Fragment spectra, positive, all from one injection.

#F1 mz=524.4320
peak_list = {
    81.0701: (9, "C6H9+"),
    89.0599: 17,
    95.0857: (10, "C7H11+"),
    109.1015: (11, "C8H13+"),
    123.1168: (10, "C9H15+"),
    165.0911: (100, "C10H13O2+"),
    205.1226: (10, "C13H17O2+"),
    425.3429: (15, "C29H45O2+"),
    443.3534: (15, "C29H47O3+"),
    444.3530: 8
}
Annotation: C31H58NO5+; most likely C31H54O5 as [M+NH4]+. No structure assigned. This scan alone may not settle the call. Estimated probability 0.79. tR 6.1 min.

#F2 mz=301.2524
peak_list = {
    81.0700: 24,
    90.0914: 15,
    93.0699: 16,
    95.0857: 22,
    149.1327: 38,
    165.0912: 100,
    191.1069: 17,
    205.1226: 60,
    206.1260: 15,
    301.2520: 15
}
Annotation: Ion formula probably C21H33O+. Much of the strong signal is not assigned to this ion. tR 6.0 min.

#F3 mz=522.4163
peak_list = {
    165.0911: (100, "C10H13O2+"),
    166.0942: 13,
    179.1064: (4, "C11H15O2+"),
    205.1226: (11, "C13H17O2+"),
    441.3363: (4, "C29H45O3+"),
    459.3468: (7, "C29H47O4+")
}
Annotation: C31H56NO5+; most likely C31H52O5 as [M+NH4]+. No structure assigned. Class: Prenol lipids. Estimated probability 0.89. tR 6.7 min.

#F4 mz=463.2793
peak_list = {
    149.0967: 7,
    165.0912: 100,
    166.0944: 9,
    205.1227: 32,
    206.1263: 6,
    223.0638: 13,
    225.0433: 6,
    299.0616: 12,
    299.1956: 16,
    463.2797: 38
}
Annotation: Low-mass fragments fit 165.0912 C10H13O2+, 149.0967 C10H13O+. Formula: undetermined. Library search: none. tR 6.5 min.

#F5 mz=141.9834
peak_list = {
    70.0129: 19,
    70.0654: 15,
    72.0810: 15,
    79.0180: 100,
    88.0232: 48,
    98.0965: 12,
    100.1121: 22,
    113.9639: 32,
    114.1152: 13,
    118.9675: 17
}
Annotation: Low-mass fragments fit 79.0180 C5H3O+. Formula: undetermined. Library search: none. tR 6.1 min.

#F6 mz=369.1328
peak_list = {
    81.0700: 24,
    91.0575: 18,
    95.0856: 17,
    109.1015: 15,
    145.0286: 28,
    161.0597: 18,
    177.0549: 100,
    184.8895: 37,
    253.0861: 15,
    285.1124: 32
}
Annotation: Low-mass fragments fit 109.1015 C8H13+, 95.0856 C7H11+, 81.0700 C6H9+. Formula: undetermined. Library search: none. tR 6.9 min.

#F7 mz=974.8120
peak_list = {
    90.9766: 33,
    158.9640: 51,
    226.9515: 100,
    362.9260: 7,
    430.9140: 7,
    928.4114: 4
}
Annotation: Probably not a sample metabolite as such: salt cluster ion, C14H10O24F6Na13+. Estimated probability 0.88. tR 8.2 min.

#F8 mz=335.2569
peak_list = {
    67.0546: (54, "C5H7+"),
    69.0701: (31, "C5H9+"),
    81.0700: (63, "C6H9+"),
    83.0856: (30, "C6H11+"),
    89.0598: 41,
    93.0699: (39, "C7H9+"),
    95.0855: (100, "C7H11+"),
    107.0856: (31, "C8H11+"),
    109.1013: (54, "C8H13+"),
    121.1015: (31, "C9H13+")
}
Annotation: Ion formula probably C19H36NaO3+. Estimated probability 0.64. tR 6.3 min.

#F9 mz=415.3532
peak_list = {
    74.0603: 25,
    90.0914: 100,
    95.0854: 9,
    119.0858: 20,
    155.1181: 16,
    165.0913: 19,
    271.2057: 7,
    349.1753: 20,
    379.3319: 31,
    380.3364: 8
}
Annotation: Precursor loses 2 H2O to 379.3319. Ranked ion formulas (unconfirmed): C23H47N2O4+ (79% of fragment height). If right, neutral C23H46N2O4, [M+H]+. If C23H47N2O4+: fragments: 379.3319 C23H43N2O2+, 165.0913 C10H13O2+, 155.1181 C8H15N2O+, 119.0858 C9H11+, 95.0854 C7H11+, 90.0914 C4H12NO+, 74.0603 C3H8NO+. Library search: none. tR 5.8 min.

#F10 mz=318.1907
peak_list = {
    57.0704: (38, "C4H9+"),
    59.0496: (47, "C3H7O+"),
    97.0648: (100, "C6H9O+"),
    99.0441: (58, "C5H7O2+"),
    101.0599: (66, "C5H9O2+"),
    113.0599: (41, "C6H9O2+"),
    115.0755: (42, "C6H11O2+"),
    123.0807: (35, "C8H11O+"),
    155.1069: (31, "C9H15O2+"),
    169.0860: (57, "C9H13O3+")
}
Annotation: C15H28NO6+; most likely C15H24O6 as [M+NH4]+. No structure assigned. Estimated probability 0.87. tR 7.1 min.

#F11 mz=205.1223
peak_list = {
    113.9638: 5,
    115.9643: 6,
    116.0532: 5,
    149.0963: (22, "C10H13O+"),
    150.0996: 4,
    159.1173: (3, "C12H15+"),
    177.1280: (6, "C12H17O+"),
    187.1122: (9, "C13H15O+"),
    190.0989: (16, "C12H14O2+•"),
    205.1227: (100, "precursor")
}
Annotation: C13H17O2+; most likely C13H16O2 as [M+H]+. No structure assigned. Estimated probability 0.86. tR 6.0 min.
Chance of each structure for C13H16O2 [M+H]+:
- 0.41 2,5,7,8-tetramethyl-2H-chromen-6-ol, Cc1c(C)c2c(c(C)c1O)C=CC(C)O2
- 0.06 5-methoxy-2,6,7-trimethyl-2,3-dihydroinden-1-one, COc1cc2c(c(C)c1C)C(=O)C(C)C2
- 0.53 none of these

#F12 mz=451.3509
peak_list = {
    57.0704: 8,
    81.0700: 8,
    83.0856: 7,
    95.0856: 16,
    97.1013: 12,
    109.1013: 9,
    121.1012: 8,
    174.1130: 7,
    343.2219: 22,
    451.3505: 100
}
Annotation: Low-mass fragments fit 174.1130 C8H16NO3+, 121.1012 C9H13+, 109.1013 C8H13+, 97.1013 C7H13+, 95.0856 C7H11+, 83.0856 C6H11+, 81.0700 C6H9+, 57.0704 C4H9+. Formula: undetermined. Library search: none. tR 6.1 min.
